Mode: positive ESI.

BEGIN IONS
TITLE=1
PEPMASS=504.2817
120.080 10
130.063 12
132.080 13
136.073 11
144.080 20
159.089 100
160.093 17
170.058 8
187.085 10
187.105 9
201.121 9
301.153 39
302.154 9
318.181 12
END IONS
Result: Low-mass fragments fit 144.080 C10H10N+, 132.080 C9H10N+. Elutes at 3.7 min.

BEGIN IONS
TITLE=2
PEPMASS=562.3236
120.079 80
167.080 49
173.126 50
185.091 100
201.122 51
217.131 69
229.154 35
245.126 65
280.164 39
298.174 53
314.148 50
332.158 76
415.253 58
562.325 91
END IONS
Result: Not annotated. Elutes at 3.7 min.

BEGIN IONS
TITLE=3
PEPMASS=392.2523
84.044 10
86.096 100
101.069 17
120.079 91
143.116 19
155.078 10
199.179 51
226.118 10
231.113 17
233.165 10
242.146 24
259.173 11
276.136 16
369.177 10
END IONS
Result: Tentatively Phe-Leu-Ile, CCC(C)C(NC(=O)C(CC(C)C)NC(=O)C(N)Cc1ccccc1)C(=O)O or a related isomer (C21H33N3O4, [M+H]+). Class: Polypeptides. A better scan would help confirm this. Elutes at 3.7 min.
Fragment ions: 84.044 C4H6NO+; 86.096 C5H12N+; 101.069 C4H9N2O+; 143.116 C7H15N2O+; 199.179 C11H23N2O+ (loss of C10H11NO3); 226.118 C10H16N3O3+ (loss of C11H18O); 231.113 C18H15+ (loss of C3H19N3O4); 242.146 C11H20N3O3+ (loss of C10H14O)

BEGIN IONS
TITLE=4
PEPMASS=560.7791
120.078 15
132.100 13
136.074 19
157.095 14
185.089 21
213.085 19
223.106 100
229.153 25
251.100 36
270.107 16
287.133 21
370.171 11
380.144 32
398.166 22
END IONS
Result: Unknown. Elutes at 3.7 min.

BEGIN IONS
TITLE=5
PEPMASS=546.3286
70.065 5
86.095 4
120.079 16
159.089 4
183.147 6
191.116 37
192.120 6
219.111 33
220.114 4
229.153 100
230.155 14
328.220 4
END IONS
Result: Likely formula C28H43N5O6 ([M+H]+, ion C28H44N5O6+). Class: Polypeptides. Elutes at 3.7 min.
Fragment ions: 70.065 C4H8N+; 159.089 C10H11N2+; 183.147 C10H19N2O+; 191.116 C11H15N2O+; 219.111 C12H15N2O2+; 229.153 C11H21N2O3+; 328.220 C16H30N3O4+

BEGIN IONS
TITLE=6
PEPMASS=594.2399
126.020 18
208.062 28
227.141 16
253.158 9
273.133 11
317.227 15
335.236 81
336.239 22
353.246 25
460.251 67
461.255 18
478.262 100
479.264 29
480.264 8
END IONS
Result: Likely formula C26H43NO10S2 ([M+H]+, ion C26H44NO10S2+). Class: Steroids and steroid derivatives. Elutes at 3.8 min.
Chance of each structure for C26H43NO10S2 [M+H]+: CC(CCC(=O)NCCS(=O)(=O)O)C1CCC2C3C(=O)CC4CC(OS(=O)(=O)O)CCC4(C)C3CC(O)C12C (in silico), p=0.04; CC(CCC(=O)NCCS(=O)(=O)O)C1CCC2C3C(OS(=O)(=O)O)CC4CC(=O)CCC4(C)C3CC(O)C12C (in silico), p=0.03; CC(CCC(=O)NCCS(=O)(=O)O)C1CCC2C3C(O)CC4CC(=O)CCC4(C)C3CC(OS(=O)(=O)O)C12C (in silico), p=0.03; none of these, p=0.90
Fragment ions: 126.020 C2H8NO3S+; 208.062 C7H14NO4S+; 227.141 C16H19O+

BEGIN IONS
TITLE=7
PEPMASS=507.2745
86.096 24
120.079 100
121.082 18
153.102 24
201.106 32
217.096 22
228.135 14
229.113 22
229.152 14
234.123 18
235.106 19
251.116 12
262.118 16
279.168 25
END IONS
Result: Likely formula C25H38N4O7 ([M+H]+, ion C25H39N4O7+). Elutes at 3.8 min.
Fragment ions: 86.096 C5H12N+; 153.102 C8H13N2O+; 217.096 C12H13N2O2+; 228.135 C15H18NO+; 229.113 C5H17N4O6+; 229.152 C11H21N2O3+; 235.106 C12H15N2O3+; 251.116 C16H15N2O+; 279.168 C15H23N2O3+

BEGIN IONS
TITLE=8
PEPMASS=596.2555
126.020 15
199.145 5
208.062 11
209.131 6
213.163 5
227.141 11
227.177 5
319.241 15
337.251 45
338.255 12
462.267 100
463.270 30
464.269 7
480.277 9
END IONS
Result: Tentatively 3-Sulfocholyltaurine, CC(CCC(=O)NCCS(=O)(=O)O)C1CCC2C3C(O)CC4CC(OS(=O)(=O)O)CCC4(C)C3CC(O)C12C or a related isomer (C26H45NO10S2, [M+H]+). Class: Steroids and steroid derivatives. Elutes at 3.8 min.
Chance of each structure for C26H45NO10S2 [M+H]+: 3-Sulfocholyltaurine, CC(CCC(=O)NCCS(=O)(=O)O)C1CCC2C3C(O)CC4CC(OS(=O)(=O)O)CCC4(C)C3CC(O)C12C, p=0.40; CC(CCC(=O)NCCS(=O)(=O)O)C1CCC2C3C(OS(=O)(=O)O)CC4CC(O)CCC4(C)C3CC(O)C12C, p=0.13; CC(CCC(=O)NCCS(=O)(=O)O)C1CCC2C3C(OS(=O)(=O)O)C(O)C4CC(O)CCC4(C)C3CCC12C, p=0.06; none of these, p=0.41
Fragment ions: 126.020 C2H8NO3S+; 199.145 C15H19+; 208.062 C7H14NO4S+; 209.131 C16H17+; 213.163 C16H21+; 227.141 C16H19O+; 227.177 C17H23+

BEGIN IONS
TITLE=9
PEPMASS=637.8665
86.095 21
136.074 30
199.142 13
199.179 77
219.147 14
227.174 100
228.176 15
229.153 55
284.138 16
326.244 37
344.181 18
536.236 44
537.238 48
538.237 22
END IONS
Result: Low-mass fragments fit 86.095 C5H12N+. Possible markers: 86.095 (leucine or isoleucine immonium). Elutes at 3.9 min.

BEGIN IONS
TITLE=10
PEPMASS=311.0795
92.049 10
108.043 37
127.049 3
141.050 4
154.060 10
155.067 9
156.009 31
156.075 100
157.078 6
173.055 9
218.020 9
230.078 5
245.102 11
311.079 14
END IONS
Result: [M+H]+ of C12H14N4O4S, probably Sulfadimethoxine, COc1cc(NS(=O)(=O)c2ccc(N)cc2)nc(OC)n1. Class: Benzene and substituted derivatives. Elutes at 3.9 min.
Chance of each structure for C12H14N4O4S [M+H]+: Sulfadimethoxine, COc1cc(NS(=O)(=O)c2ccc(N)cc2)nc(OC)n1, p=0.79; sulphamoprine, COc1cc(OC)nc(NS(=O)(=O)c2ccc(N)cc2)n1, p=0.09; Sulfadoxine, COc1ncnc(NS(=O)(=O)c2ccc(N)cc2)c1OC, p=0.05; none of these, p=0.07
Fragment ions: 92.049 C6H6N+; 108.043 C6H6NO+; 154.060 C6H8N3O2+ (loss of C6H7NO2S); 156.009 C6H6NO2S+ (loss of C6H9N3O2); 156.075 C6H10N3O2+ (loss of C6H5NO2S); 173.055 C6H9N2O4+ (loss of C6H6N2S); 218.020 C6H8N3O4S+ (loss of C6H7N); 245.102 C12H13N4O2+ (loss of H2O2S); 311.079 C12H15N4O4S+ precursor

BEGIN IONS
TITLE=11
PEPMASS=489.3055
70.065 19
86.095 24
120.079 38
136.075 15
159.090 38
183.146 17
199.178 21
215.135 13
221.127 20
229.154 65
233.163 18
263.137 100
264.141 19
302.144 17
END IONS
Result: Likely formula C26H40N4O5 ([M+H]+, ion C26H41N4O5+). Elutes at 3.9 min.
Fragment ions: 70.065 C4H8N+; 86.095 C5H12N+; 159.090 C10H11N2+; 183.146 C10H19N2O+; 199.178 C11H23N2O+; 215.135 C10H19N2O3+; 221.127 C12H17N2O2+; 233.163 C14H21N2O+; 263.137 C14H19N2O3+; 302.144 C16H20N3O3+ (loss of C10H21NO2)

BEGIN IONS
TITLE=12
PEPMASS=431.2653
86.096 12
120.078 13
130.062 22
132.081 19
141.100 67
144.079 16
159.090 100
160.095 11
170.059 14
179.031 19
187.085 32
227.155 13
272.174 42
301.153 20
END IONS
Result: Likely formula C23H34N4O4 ([M+H]+, ion C23H35N4O4+). Elutes at 3.9 min.
Chance of each structure for C23H34N4O4 [M+H]+: CCC(C)C(N)C(=O)NC(Cc1c[nH]c2ccccc12)C(=O)NC(C(=O)O)C(C)CC, p=0.06; CCC(C)C(NC(=O)C(Cc1c[nH]c2ccccc12)NC(=O)C(N)CC(C)C)C(=O)O, p=0.04; none of these, p=0.90
Fragment ions: 86.096 C5H12N+; 132.081 C9H10N+; 141.100 C7H13N2O+; 144.079 C10H10N+; 159.090 C10H11N2+; 170.059 C11H8NO+; 179.031 C9H7O4+; 187.085 C11H11N2O+; 272.174 C16H22N3O+ (loss of C7H13NO3)

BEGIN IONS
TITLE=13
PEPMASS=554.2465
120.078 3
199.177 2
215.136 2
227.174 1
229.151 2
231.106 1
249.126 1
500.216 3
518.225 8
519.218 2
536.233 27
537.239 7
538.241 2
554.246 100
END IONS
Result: Losses from the precursor: H2O to 536.233. Candidate ion formulas, none certain: C29H36N3O8+ (score 0.12, explains 88%). Elutes at 4.0 min.

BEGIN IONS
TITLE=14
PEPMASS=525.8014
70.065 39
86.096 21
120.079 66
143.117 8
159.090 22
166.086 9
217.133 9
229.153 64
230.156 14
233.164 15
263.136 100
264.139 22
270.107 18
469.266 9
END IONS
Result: Low-mass fragments fit 86.096 C5H12N+, 70.065 C4H8N+. Possible markers: 86.096 (leucine or isoleucine immonium), 70.065 (proline immonium). Elutes at 4.1 min.

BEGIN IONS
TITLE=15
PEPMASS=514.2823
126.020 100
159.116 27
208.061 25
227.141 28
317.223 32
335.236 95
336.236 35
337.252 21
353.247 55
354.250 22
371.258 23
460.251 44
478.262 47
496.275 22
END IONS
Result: Tentatively 7-oxo-taurodeoxycholate, CC(CCC(=O)NCCS(=O)(=O)O)C1CCC2C3C(=O)CC4CC(O)CCC4(C)C3CC(O)C12C (C26H43NO7S, [M+H]+). Class: Steroids and steroid derivatives. Elutes at 4.1 min.
Chance of each structure for C26H43NO7S [M+H]+: 7-oxo-taurodeoxycholate, CC(CCC(=O)NCCS(=O)(=O)O)C1CCC2C3C(=O)CC4CC(O)CCC4(C)C3CC(O)C12C, p=0.68; none of these, p=0.32
Fragment ions: 126.020 C2H8NO3S+; 159.116 C12H15+; 208.061 C7H14NO4S+; 227.141 C16H19O+; 317.223 C24H29+ (loss of C2H15NO7S); 336.236 C16H34NO6+ (loss of C10H10OS); 371.258 C21H39O3S+ (loss of C5H5NO4); 460.251 C26H38NO4S+ (loss of 3 H2O)

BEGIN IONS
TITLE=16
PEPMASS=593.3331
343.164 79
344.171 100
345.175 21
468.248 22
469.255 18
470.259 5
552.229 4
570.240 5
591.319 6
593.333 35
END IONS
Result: Likely formula C33H44N4O6 ([M+H]+, ion C33H45N4O6+). Elutes at 4.1 min.
Chance of each structure for C33H44N4O6 [M+H]+: CCC1=C(C)C(=O)NC1CC1=NC(=Cc2[nH]c(CC3NC(=O)C(CC)C3C)c(C)c2CCC(=O)O)C(CCC(=O)O)=C1C (in silico), p=0.12; CCC=C(C)C(Cc1[nH]c(C=C2N=C(CC3NC(=O)C(C)=C3CC)C(C)=C2CCC(=O)O)c(CCC(=O)O)c1C)NC=O, p=0.04; none of these, p=0.84
Fragment ions: 344.171 C22H22N3O+; 469.255 C28H37O6+ (loss of C5H8N4); 593.333 C33H45N4O6+ precursor

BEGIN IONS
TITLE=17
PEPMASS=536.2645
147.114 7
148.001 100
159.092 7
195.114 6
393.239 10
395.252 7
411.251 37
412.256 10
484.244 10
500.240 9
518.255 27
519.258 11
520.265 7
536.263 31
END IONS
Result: Tentatively CC(CCC(=O)NCCS(=O)(=O)O)C1CCC2C3C(O)CC4CC(O)CCC4(C)C3CC(=O)C12C or a related isomer (C26H43NO7S, [M+Na]+). Class: Steroids and steroid derivatives. Elutes at 4.1 min.

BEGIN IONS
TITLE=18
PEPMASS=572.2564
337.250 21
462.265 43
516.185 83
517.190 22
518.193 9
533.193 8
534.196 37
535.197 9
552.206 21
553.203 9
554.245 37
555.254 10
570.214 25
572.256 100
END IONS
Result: Candidate ion formulas, none certain: C33H38N3O4S+ (score 0.12, explains 59%). Elutes at 4.4 min.

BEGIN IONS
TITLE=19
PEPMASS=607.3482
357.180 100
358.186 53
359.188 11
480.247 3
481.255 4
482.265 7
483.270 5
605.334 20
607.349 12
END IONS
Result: Ion formula probably C34H47N4O6+. Elutes at 4.4 min.
Chance of each structure for C34H46N4O6 [M+H]+: CCC1=C(C)C(Cc2[nH]c(C=C3N=C(CC4NC(=O)C(C)C4CC)C(C)=C3CCC(=O)O)c(CCC(=O)OC)c2C)NC1=O (in silico), p=0.14; CCC1=C(C)C(Cc2[nH]c(C=C3N=C(CC4NC(=O)C(C)C4CC)C(C)=C3CCC(=O)OC)c(CCC(=O)O)c2C)NC1=O (in silico), p=0.03; none of these, p=0.83
Fragment ions: 358.186 C23H24N3O+; 483.270 C29H39O6+ (loss of C5H8N4); 607.349 C34H47N4O6+ precursor

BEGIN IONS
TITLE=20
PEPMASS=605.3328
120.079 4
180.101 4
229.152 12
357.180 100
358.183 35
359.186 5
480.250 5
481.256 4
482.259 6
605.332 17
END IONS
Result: Likely formula C34H44N4O6 ([M+H]+, ion C34H45N4O6+). Class: Tetrapyrroles and derivatives. Elutes at 4.5 min.
Chance of each structure for C34H44N4O6 [M+H]+: C=CC1=C(C)C(Cc2[nH]c(CC3N=C(CC4NC(=O)C(C)C4=CC)C(C)=C3CCC(=O)O)c(CCC(=O)OC)c2C)NC1=O, p=0.14; none of these, p=0.86
Fragment ions: 180.101 C10H14NO2+; 229.152 C11H21N2O3+; 480.250 C32H34NO3+ (loss of C2H11N3O3); 482.259 C27H36N3O5+ (loss of C7H9NO); 605.332 C34H45N4O6+ precursor

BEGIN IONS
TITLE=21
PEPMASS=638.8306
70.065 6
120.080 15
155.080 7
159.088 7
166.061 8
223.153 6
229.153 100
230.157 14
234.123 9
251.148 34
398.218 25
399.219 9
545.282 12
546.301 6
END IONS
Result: Low-mass fragments fit 70.065 C4H8N+. Elutes at 4.5 min.

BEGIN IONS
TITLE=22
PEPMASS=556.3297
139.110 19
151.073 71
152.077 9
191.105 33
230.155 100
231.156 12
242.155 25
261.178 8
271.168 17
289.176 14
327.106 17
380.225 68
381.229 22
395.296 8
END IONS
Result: Likely formula C29H49NO7S ([M+H]+, ion C29H50NO7S+). Class: Steroids and steroid derivatives. A better scan would help confirm this. Elutes at 4.6 min.
Fragment ions: 139.110 C9H15O+; 151.073 C9H11O2+; 191.105 C12H15O2+; 230.155 C12H24NOS+; 242.155 C13H24NOS+; 289.176 C18H25O3+; 380.225 C21H34NO3S+ (loss of C8H16O4)

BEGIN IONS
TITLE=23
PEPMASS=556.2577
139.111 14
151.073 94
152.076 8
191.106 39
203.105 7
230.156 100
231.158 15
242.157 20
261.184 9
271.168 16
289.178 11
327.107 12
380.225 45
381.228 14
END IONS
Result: Likely formula C27H41NO9S ([M+H]+, ion C27H42NO9S+). Elutes at 4.7 min.
Chance of each structure for C27H41NO9S [M+H]+: CSCCNC(=O)C(C)CCCC1(C)CCc2cc(OC3OC(C(=O)O)C(O)C(O)C3O)c(C)c(C)c2O1 (in silico), p=0.17; none of these, p=0.83
Fragment ions: 139.111 C9H15O+; 151.073 C9H11O2+; 191.106 C12H15O2+; 203.105 C13H15O2+; 230.156 C12H24NOS+; 242.157 C13H24NOS+; 327.107 C12H23O8S+; 380.225 C17H34NO8+ (loss of C10H8OS)

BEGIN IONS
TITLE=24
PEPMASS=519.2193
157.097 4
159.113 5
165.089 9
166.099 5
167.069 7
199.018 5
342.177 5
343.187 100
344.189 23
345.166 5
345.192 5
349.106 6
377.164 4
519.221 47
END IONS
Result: Likely formula C25H36O10 ([M+Na]+, ion C25H36NaO10+). Elutes at 4.7 min.
Fragment ions: 165.089 C10H13O2+; 167.069 C9H11O3+; 199.018 C6H8NaO6+; 349.106 C12H22NaO10+ (loss of C13H14); 519.221 C25H36NaO10+ precursor

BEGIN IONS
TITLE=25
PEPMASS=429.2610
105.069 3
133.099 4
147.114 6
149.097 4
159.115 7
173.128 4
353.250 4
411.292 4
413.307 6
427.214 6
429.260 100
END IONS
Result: Composition C24H38NaO5+; not identified further. A better scan would help confirm this. Elutes at 4.9 min.
Fragment ions: 105.069 C8H9+; 159.115 C12H15+; 429.260 C24H38NaO5+ precursor

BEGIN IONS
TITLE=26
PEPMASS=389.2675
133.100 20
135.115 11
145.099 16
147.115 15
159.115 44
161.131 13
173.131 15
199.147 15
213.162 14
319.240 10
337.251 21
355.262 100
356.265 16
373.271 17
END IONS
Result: Composition C24H37O4+; not identified further. Elutes at 4.9 min.

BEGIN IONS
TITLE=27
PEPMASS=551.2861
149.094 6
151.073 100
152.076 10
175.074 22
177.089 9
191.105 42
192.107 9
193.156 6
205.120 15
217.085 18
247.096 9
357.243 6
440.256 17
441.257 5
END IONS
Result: Ion formula probably C29H43O10+. Another ion of the same compound would help confirm this. Elutes at 5.6 min.
Fragment ions: 149.094 C10H13O+; 151.073 C9H11O2+; 175.074 C11H11O2+; 177.089 C11H13O2+; 191.105 C12H15O2+; 193.156 C13H21O+; 205.120 C13H17O2+; 217.085 C13H13O3+; 247.096 C14H15O4+

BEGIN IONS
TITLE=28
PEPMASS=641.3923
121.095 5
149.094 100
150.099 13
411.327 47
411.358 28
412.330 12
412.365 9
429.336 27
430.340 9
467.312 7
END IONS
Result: Ion formula probably C34H57O11+. A better scan would help confirm this. Elutes at 5.7 min.
Fragment ions: 149.094 C10H13O+; 411.358 C29H47O+; 429.336 C28H45O3+; 467.312 C23H47O9+ (loss of C11H10O2)

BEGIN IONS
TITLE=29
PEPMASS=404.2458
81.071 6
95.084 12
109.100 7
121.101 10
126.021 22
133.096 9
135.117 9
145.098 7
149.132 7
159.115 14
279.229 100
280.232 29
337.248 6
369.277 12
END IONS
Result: Tentatively the lipid FA 18:2;O amide of taurine (C20H37NO5S, [M+H]+). Elutes at 5.8 min.
Fragment ions: 81.071 C6H9+; 95.084 C7H11+; 109.100 C8H13+; 121.101 C9H13+; 126.021 C2H8NO3S+; 135.117 C10H15+; 145.098 C11H13+; 149.132 C11H17+; 159.115 C12H15+; 279.229 C18H31O2+ (loss of C2H7NO3S)

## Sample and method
Organism: Mus musculus
MS platform: impact
Run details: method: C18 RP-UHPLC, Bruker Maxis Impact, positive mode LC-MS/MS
Tags: GNPS, Metabolomics, mus musculus
Repository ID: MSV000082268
